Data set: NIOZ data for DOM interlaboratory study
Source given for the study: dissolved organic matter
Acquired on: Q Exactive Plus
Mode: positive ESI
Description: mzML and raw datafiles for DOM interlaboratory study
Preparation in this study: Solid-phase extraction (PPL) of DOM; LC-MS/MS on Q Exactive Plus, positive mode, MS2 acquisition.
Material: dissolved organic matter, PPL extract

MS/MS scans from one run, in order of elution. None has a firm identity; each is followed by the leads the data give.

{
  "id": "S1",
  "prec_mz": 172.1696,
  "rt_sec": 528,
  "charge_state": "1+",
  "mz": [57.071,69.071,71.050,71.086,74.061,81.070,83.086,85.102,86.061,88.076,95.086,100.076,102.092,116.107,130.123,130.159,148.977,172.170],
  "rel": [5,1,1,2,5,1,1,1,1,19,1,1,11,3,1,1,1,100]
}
[M+H]+ of C10H21NO, probably Decanamide, CCCCCCCCCC(N)=O. Likely class: Fatty Acyls.
Fragment ions: m/z 57.071 C4H9+ from *CCCC; m/z 69.071 C5H9+; m/z 71.050 C4H7O+; m/z 71.086 C5H11+ from *CCCCC; m/z 74.061 C3H8NO+ (loss of C7H14); m/z 85.102 C6H13+ from *CCCCCC; m/z 88.076 C4H10NO+ from *CCCC(N)=O; m/z 100.076 C5H10NO+ from *CCCCC(N)=O; m/z 102.092 C5H12NO+ from *CCCCC(N)=O; m/z 116.107 C6H14NO+ from *CCCCCC(N)=O; m/z 172.170 C10H22NO+ precursor
Ranked candidates for C10H21NO [M+H]+: Decanamide, CCCCCCCCCC(N)=O (74%); not listed (26%)

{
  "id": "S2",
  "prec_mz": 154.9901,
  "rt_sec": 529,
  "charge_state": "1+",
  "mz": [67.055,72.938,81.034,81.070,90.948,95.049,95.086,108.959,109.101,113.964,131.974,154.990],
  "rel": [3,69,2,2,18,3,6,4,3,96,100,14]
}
Likely inorganic or metal-containing ion.

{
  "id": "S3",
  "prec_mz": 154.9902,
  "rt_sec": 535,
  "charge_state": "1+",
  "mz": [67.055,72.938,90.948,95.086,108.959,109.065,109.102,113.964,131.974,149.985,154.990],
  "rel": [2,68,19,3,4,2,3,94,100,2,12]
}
Likely inorganic or metal-containing ion.

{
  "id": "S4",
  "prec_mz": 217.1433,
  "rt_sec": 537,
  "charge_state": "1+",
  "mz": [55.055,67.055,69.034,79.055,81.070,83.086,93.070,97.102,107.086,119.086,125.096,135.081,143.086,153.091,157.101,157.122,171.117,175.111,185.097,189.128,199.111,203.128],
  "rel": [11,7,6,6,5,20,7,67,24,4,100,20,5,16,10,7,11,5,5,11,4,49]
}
[M+H]+ of C11H20O4; a weak lead is 10-Methoxy-10-oxodecanoic acid, COC(=O)CCCCCCCCC(=O)O or something close to it.
Fragment ions: m/z 55.055 C4H7+; m/z 67.055 C5H7+; m/z 69.034 C4H5O+; m/z 79.055 C6H7+; m/z 81.070 C6H9+; m/z 83.086 C6H11+; m/z 93.070 C7H9+; m/z 97.102 C7H13+; m/z 107.086 C8H11+; m/z 125.096 C8H13O+ (loss of C3H8O3); m/z 135.081 C9H11O+ (loss of C2H10O3); m/z 153.091 C9H13O2+ (loss of C2H8O2); m/z 157.122 C9H17O2+ (loss of C2H4O2); m/z 203.128 C10H19O4+ (loss of CH2)
Ranked candidates for C11H20O4 [M+H]+: Dimethyl azelate, COC(=O)CCCCCCCC(=O)OC (16%); azelaic acid monoethyl ester, CCOC(=O)CCCCCCCC(=O)O (7%); 10-Methoxy-10-oxodecanoic acid, COC(=O)CCCCCCCCC(=O)O (6%); not listed (71%)

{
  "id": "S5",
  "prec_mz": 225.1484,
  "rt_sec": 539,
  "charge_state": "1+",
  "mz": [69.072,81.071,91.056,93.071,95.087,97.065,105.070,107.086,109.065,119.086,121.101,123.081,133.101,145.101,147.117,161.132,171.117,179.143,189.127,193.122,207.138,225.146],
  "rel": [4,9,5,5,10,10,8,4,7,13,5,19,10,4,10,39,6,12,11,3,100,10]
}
Likely formula C13H20O3 ([M+H]+, ion C13H21O3+).
Fragment ions: m/z 97.065 C6H9O+; m/z 105.070 C8H9+; m/z 107.086 C8H11+; m/z 109.065 C7H9O+; m/z 119.086 C9H11+; m/z 121.101 C9H13+; m/z 123.081 C8H11O+; m/z 133.101 C10H13+ (loss of C3H8O3); m/z 145.101 C11H13+ (loss of C2H8O3); m/z 147.117 C11H15+ (loss of C2H6O3); m/z 161.132 C12H17+ (loss of CH2O2 + H2O); m/z 171.117 C13H15+ (loss of 3 H2O); m/z 179.143 C12H19O+ (loss of CH2O2); m/z 189.127 C13H17O+ (loss of 2 H2O); m/z 207.138 C13H19O2+ (loss of H2O)

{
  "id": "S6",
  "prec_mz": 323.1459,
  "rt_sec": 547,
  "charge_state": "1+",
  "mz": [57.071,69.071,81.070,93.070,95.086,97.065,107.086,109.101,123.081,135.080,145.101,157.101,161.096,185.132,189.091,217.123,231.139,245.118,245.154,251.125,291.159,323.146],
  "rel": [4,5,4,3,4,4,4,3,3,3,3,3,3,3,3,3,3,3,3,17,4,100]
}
Ion formula probably C15H24NaO6+. This scan alone may not settle the call.
Fragment ions: m/z 57.071 C4H9+; m/z 69.071 C5H9+; m/z 81.070 C6H9+; m/z 93.070 C7H9+; m/z 95.086 C7H11+; m/z 97.065 C6H9O+; m/z 107.086 C8H11+; m/z 109.101 C8H13+; m/z 123.081 C8H11O+; m/z 135.080 C9H11O+; m/z 145.101 C11H13+; m/z 157.101 C12H13+; m/z 161.096 C11H13O+; m/z 185.132 C14H17+; m/z 189.091 C12H13O2+; m/z 217.123 C14H17O2+; m/z 231.139 C15H19O2+ (loss of H5NaO4); m/z 245.118 C15H17O3+ (loss of H7NaO3); m/z 251.125 C12H20NaO4+ (loss of C3H4O2); m/z 323.146 C15H24NaO6+ precursor

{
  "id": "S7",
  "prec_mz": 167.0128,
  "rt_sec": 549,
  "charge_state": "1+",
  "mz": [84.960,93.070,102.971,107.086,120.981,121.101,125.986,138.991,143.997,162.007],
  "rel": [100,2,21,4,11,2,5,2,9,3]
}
Likely inorganic or metal-containing ion.

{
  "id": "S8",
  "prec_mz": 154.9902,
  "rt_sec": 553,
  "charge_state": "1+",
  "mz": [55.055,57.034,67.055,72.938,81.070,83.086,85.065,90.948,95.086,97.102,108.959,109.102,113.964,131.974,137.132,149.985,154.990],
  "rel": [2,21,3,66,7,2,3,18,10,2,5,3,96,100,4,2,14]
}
Likely inorganic or metal-containing ion.

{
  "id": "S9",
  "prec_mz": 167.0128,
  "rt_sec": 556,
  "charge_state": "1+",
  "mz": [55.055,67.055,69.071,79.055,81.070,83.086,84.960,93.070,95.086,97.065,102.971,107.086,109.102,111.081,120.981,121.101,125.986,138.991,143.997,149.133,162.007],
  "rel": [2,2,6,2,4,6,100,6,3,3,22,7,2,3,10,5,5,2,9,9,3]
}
Probably not a sample metabolite as such: calcium adduct ion, CaC5H7N2O2+.

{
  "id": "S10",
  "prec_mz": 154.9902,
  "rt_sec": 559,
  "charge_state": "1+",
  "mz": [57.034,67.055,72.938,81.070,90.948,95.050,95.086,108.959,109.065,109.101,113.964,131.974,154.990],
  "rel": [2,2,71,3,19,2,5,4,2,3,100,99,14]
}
Likely inorganic or metal-containing ion.

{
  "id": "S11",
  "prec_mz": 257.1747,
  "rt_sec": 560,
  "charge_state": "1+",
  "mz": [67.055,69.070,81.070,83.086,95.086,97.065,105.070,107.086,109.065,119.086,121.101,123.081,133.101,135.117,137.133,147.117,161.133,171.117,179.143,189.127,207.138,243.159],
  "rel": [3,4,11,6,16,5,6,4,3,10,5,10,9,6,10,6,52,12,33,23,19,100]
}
A weak lead: FA 13:2;O2 methyl ester, C14H24O4, [M+H]+.
Fragment ions: m/z 81.070 C6H9+; m/z 83.086 C6H11+; m/z 95.086 C7H11+; m/z 97.065 C6H9O+; m/z 105.070 C8H9+; m/z 119.086 C9H11+; m/z 121.101 C9H13+; m/z 123.081 C8H11O+; m/z 133.101 C10H13+; m/z 135.117 C10H15+; m/z 137.133 C10H17+; m/z 147.117 C11H15+; m/z 161.133 C12H17+ (loss of C2H8O4); m/z 171.117 C13H15+ (loss of CH10O4); m/z 179.143 C12H19O+ (loss of C2H6O3); m/z 189.127 C13H17O+ (loss of CH8O3); m/z 207.138 C13H19O2+ (loss of CH6O2); m/z 243.159 C13H23O4+ (loss of CH2)

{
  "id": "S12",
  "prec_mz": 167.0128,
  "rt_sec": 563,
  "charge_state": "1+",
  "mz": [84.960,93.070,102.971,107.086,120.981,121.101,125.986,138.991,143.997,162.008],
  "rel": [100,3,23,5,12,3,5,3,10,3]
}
Likely inorganic or metal-containing ion.

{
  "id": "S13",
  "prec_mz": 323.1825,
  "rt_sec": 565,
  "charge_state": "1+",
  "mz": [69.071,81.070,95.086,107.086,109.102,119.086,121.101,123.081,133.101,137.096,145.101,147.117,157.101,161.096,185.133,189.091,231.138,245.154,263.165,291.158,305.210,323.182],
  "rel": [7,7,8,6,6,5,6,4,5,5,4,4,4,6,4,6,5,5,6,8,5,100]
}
Likely formula C16H28O5 ([M+Na]+, ion C16H28NaO5+). This ion alone may not settle the call.
Fragment ions: m/z 69.071 C5H9+; m/z 81.070 C6H9+; m/z 95.086 C7H11+; m/z 107.086 C8H11+; m/z 109.102 C8H13+; m/z 119.086 C9H11+; m/z 121.101 C9H13+; m/z 123.081 C8H11O+; m/z 133.101 C10H13+; m/z 137.096 C9H13O+; m/z 145.101 C11H13+; m/z 147.117 C11H15+; m/z 157.101 C12H13+; m/z 161.096 C11H13O+; m/z 185.133 C14H17+; m/z 231.138 C15H19O2+ (loss of CH9NaO3); m/z 245.154 C16H21O2+ (loss of H7NaO3); m/z 263.165 C16H23O3+ (loss of H5NaO2); m/z 291.158 C15H24NaO4+ (loss of CH4O); m/z 323.182 C16H28NaO5+ precursor

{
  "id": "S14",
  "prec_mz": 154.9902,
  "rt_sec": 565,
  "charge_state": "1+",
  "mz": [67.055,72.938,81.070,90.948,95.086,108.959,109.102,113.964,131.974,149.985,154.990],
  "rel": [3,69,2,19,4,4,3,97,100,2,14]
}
Likely inorganic or metal-containing ion.

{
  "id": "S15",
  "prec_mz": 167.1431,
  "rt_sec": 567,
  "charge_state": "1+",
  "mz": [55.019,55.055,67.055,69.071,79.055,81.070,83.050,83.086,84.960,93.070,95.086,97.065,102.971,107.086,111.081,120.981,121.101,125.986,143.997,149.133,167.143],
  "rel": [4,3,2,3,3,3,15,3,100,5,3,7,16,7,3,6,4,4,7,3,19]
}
Composition C11H19O+; not identified further. May be an in-source fragment. Some main peaks are unassigned, so the spectrum may be mixed.

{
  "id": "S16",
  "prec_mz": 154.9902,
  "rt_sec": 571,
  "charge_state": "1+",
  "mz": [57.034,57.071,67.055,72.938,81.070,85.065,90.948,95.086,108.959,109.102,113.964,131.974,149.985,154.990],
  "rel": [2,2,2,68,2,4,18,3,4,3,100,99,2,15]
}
Likely inorganic or metal-containing ion.

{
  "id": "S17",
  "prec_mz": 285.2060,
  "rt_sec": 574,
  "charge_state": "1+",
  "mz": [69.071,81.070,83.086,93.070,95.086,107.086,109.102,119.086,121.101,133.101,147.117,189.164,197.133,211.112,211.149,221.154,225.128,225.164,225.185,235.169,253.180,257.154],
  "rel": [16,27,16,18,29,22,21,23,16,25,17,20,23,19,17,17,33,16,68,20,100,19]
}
Likely formula C16H28O4 ([M+H]+, ion C16H29O4+).
Fragment ions: m/z 69.071 C5H9+; m/z 81.070 C6H9+; m/z 83.086 C6H11+; m/z 93.070 C7H9+; m/z 95.086 C7H11+; m/z 107.086 C8H11+; m/z 109.102 C8H13+; m/z 119.086 C9H11+; m/z 121.101 C9H13+; m/z 133.101 C10H13+; m/z 147.117 C11H15+; m/z 189.164 C14H21+ (loss of C2H8O4); m/z 197.133 C15H17+ (loss of CH12O4); m/z 221.154 C14H21O2+ (loss of C2H8O2); m/z 225.185 C14H25O2+ (loss of C2H4O2); m/z 235.169 C15H23O2+ (loss of CH6O2); m/z 253.180 C15H25O3+ (loss of CH4O)

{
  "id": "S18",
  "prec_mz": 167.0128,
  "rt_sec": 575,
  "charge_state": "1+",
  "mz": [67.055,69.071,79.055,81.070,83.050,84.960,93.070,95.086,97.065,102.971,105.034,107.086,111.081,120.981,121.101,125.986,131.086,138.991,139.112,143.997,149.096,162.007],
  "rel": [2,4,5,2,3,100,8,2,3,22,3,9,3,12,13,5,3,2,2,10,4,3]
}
Likely inorganic or metal-containing ion. This scan alone may not settle the call.

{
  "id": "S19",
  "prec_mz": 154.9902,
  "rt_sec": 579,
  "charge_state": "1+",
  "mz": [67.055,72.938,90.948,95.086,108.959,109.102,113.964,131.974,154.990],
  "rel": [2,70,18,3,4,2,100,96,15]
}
Likely inorganic or metal-containing ion.

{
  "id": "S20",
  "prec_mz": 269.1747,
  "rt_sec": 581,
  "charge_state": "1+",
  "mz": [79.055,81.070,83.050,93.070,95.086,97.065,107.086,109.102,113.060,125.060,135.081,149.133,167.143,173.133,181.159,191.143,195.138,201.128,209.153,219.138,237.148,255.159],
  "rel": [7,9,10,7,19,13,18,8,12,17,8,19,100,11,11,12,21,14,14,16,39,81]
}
Likely formula C15H24O4 ([M+H]+, ion C15H25O4+).
Fragment ions: m/z 79.055 C6H7+; m/z 81.070 C6H9+; m/z 83.050 C5H7O+; m/z 93.070 C7H9+; m/z 95.086 C7H11+; m/z 97.065 C6H9O+; m/z 107.086 C8H11+; m/z 109.102 C8H13+; m/z 113.060 C6H9O2+; m/z 125.060 C7H9O2+; m/z 135.081 C9H11O+; m/z 149.133 C11H17+; m/z 167.143 C11H19O+; m/z 173.133 C13H17+ (loss of C2H8O4); m/z 181.159 C12H21O+ (loss of C3H4O3); m/z 191.143 C13H19O+ (loss of C2H6O3); m/z 195.138 C12H19O2+ (loss of C3H6O2); m/z 201.128 C14H17O+ (loss of CH8O3); m/z 209.153 C13H21O2+ (loss of C2H4O2); m/z 219.138 C14H19O2+ (loss of CH6O2); m/z 237.148 C14H21O3+ (loss of CH4O); m/z 255.159 C14H23O4+ (loss of CH2)

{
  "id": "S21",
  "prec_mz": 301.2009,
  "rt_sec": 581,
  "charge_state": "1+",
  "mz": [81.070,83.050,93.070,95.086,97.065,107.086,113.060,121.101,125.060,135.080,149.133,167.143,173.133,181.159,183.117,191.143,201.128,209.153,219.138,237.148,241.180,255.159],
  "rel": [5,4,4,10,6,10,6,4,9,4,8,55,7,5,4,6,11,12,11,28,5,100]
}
Likely formula C16H28O5 ([M+H]+, ion C16H29O5+).
Fragment ions: m/z 81.070 C6H9+; m/z 95.086 C7H11+; m/z 97.065 C6H9O+; m/z 107.086 C8H11+; m/z 113.060 C6H9O2+; m/z 125.060 C7H9O2+; m/z 149.133 C11H17+; m/z 167.143 C11H19O+; m/z 173.133 C13H17+; m/z 181.159 C12H21O+; m/z 183.117 C14H15+; m/z 191.143 C13H19O+; m/z 201.128 C14H17O+; m/z 209.153 C13H21O2+ (loss of C3H8O3); m/z 219.138 C14H19O2+ (loss of C2H10O3); m/z 237.148 C14H21O3+ (loss of C2H8O2); m/z 241.180 C14H25O3+ (loss of C2H4O2); m/z 255.159 C14H23O4+ (loss of C2H6O)

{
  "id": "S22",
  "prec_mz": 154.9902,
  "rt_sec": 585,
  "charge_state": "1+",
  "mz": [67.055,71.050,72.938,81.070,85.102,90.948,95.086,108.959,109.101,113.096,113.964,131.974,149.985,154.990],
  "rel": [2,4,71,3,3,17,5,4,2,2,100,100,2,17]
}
Likely inorganic or metal-containing ion.
